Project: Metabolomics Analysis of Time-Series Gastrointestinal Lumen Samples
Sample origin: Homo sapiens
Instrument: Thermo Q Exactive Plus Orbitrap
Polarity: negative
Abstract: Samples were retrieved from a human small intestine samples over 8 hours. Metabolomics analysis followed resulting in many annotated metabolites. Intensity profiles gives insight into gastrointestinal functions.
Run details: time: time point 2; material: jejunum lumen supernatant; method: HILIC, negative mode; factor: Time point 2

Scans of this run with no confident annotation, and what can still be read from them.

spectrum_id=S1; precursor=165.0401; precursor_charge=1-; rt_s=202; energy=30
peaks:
165.040:100 <C6H5N4O2- precursor>
121.028:13
122.034:6 <C5H4N3O- (HNCO lost)>
150.017:5
//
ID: Likely formula C6H6N4O2 ([M-H]-, ion C6H5N4O2-).
Ranked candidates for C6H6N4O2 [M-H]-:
- 7-methylxanthine, Cn1cnc2nc(O)nc(O)c21: 0.27
- 3-Methylxanthine, Cn1c(=O)[nH]c(=O)c2[nH]cnc21: 0.04
- something else: 0.69

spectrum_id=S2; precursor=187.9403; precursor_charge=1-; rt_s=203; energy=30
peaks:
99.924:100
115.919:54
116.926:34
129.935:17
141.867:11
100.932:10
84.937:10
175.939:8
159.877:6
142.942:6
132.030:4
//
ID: Likely inorganic or metal-containing ion.

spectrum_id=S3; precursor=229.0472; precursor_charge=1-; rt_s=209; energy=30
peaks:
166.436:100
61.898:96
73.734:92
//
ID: The ion is C7H14ClO6-. This ion alone may not settle the call. Some main peaks are unassigned, so the spectrum may be mixed.

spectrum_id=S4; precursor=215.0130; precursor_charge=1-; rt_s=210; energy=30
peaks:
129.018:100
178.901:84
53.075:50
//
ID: Tentative composition C6H10ClO6-. The selected precursor is its M+2 isotope peak.

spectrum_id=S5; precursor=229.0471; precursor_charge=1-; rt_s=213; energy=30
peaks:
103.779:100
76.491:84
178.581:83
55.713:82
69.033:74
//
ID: The ion is C7H14ClO6-. This ion alone may not settle the call. Some main peaks are unassigned, so the spectrum may be mixed.

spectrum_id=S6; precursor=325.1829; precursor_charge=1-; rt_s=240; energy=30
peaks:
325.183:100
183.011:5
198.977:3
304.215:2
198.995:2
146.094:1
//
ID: Tentative composition C18H29O3S-. A better scan would help confirm this.

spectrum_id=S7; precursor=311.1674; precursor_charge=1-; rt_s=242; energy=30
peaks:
311.167:100 <C17H27O3S- precursor>
183.011:5 <C8H7O3S->
163.025:1
198.238:1
160.985:1
220.142:1
//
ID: Likely formula C17H28O3S ([M-H]-, ion C17H27O3S-).
Ranked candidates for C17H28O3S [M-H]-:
- C11-LAS, CCCCCCC(CCCC)c1ccc(S(=O)(=O)O)cc1: 0.20
- 4-undecan-3-ylbenzenesulfonic acid, CCCCCCCCC(CC)c1ccc(S(=O)(=O)O)cc1: 0.06
- 4-undecylbenzenesulfonic acid, CCCCCCCCCCCc1ccc(S(=O)(=O)O)cc1: 0.04
- something else: 0.70

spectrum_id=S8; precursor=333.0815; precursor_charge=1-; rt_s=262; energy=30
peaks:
287.075:100 <C12H15O8- (CH2O2 lost)>
198.868:75
113.023:61 <C5H5O3->
71.012:59 <C3H3O2->
304.211:21
250.923:18
308.028:16
73.909:14
//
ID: Tentative composition C13H17O10-.

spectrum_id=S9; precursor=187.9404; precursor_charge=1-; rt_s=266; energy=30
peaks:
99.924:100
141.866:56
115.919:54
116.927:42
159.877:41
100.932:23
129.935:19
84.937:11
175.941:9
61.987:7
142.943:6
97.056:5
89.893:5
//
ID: Likely inorganic or metal-containing ion.

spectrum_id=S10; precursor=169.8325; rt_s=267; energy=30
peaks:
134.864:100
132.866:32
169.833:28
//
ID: Likely inorganic or metal-containing ion. A better scan would help confirm this.

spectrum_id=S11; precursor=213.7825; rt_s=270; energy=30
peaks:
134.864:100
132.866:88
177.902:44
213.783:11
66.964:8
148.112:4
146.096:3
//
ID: Likely inorganic or metal-containing ion.

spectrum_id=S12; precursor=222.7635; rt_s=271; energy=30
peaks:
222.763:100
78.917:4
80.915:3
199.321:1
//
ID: Likely inorganic or metal-containing ion.

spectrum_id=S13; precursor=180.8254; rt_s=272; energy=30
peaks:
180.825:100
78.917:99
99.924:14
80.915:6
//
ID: Likely inorganic or metal-containing ion. The spectrum may be mixed.

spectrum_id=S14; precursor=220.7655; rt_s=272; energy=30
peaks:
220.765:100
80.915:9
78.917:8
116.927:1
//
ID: Likely inorganic or metal-containing ion. A better scan would help confirm this.

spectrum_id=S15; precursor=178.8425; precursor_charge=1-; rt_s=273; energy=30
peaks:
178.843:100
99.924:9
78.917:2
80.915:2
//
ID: Likely inorganic or metal-containing ion.

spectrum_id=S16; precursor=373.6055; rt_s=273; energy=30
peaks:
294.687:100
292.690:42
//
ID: Likely inorganic or metal-containing ion.

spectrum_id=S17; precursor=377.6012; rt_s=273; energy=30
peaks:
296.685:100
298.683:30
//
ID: Likely inorganic or metal-containing ion.

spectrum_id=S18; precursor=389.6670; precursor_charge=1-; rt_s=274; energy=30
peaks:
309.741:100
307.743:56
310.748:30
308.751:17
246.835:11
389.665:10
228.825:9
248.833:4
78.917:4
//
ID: Likely inorganic or metal-containing ion.

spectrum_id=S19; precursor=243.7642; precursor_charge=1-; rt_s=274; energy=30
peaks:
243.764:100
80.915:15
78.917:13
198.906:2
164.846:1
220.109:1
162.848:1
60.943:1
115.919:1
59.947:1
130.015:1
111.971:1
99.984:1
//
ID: Likely inorganic or metal-containing ion.
